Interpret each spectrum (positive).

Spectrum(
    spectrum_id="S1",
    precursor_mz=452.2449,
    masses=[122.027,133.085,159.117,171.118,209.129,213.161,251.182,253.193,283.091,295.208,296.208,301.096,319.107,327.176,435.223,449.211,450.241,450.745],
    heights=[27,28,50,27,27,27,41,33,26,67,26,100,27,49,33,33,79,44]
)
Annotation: Ion formula probably C24H38NO5S+. A better scan would help confirm this. (p = 0.72). Elutes at 3.8 min.
Annotated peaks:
  m/z 435.223 C24H35O5S+ loss of NH3
  m/z 327.176 C21H27OS+ loss of C3H11NO4
  m/z 171.118 C13H15+
  m/z 159.117 C12H15+
  m/z 122.027 C3H8NO2S+

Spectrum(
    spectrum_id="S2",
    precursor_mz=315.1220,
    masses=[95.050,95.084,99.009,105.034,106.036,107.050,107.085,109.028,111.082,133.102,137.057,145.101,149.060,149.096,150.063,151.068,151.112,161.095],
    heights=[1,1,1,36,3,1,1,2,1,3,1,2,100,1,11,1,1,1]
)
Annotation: Tentatively Diethylene glycol dibenzoate, O=C(OCCOCCOC(=O)c1ccccc1)c1ccccc1 (C18H18O5, [M+H]+). (p = 0.56). Elutes at 3.8 min.
Annotated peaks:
  m/z 149.060 C9H9O2+ loss of C9H10O3
  m/z 105.034 C7H5O+
Candidates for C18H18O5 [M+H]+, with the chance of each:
  Diethylene glycol dibenzoate, O=C(OCCOCCOC(=O)c1ccccc1)c1ccccc1 0.56
  other 0.44

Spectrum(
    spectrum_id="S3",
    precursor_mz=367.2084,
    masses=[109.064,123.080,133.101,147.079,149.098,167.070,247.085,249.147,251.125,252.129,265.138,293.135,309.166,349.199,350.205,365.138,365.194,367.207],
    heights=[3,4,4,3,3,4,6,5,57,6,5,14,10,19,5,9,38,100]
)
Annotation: Ion formula probably C18H32NaO6+. (p = 0.51). Elutes at 3.8 min.
Annotated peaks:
  m/z 367.207 C18H32NaO6+ (precursor)
  m/z 349.199 C18H30NaO5+ loss of H2O
  m/z 309.166 C15H26NaO5+ loss of C3H6O
  m/z 293.135 C14H22NaO5+ loss of C4H10O
  m/z 251.125 C12H20NaO4+ loss of C6H12O2
  m/z 249.147 C13H22NaO3+ loss of C5H10O3
  m/z 149.098 C10H13O+
  m/z 147.079 C8H12NaO+
  m/z 123.080 C8H11O+
  m/z 109.064 C5H10NaO+

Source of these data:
Sample origin: Homo sapiens
Mass spectrometer: maXis
Preparation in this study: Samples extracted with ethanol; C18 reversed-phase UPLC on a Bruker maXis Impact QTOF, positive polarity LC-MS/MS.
Sample: method: C18 RP-UPLC maXis Impact positive mode; clinical group: healthy late preterm infant; material: feces
Repository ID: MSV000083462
